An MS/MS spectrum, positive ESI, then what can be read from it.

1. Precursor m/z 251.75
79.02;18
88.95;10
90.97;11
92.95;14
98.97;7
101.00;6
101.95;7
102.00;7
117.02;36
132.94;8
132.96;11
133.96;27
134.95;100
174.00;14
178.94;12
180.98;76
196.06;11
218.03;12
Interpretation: Reads as inorganic or metal-containing ion. Confidence 0.80. Elutes at 1.9 min.

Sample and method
Source: Brachypodium distachyon
Acquired on: TripleTOF 6600
Preparation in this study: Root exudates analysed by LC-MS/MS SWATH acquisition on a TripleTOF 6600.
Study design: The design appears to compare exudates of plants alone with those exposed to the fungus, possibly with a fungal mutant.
Method: LC-MS/MS SWATH, TripleTOF 6600
Material: root exudate
Project: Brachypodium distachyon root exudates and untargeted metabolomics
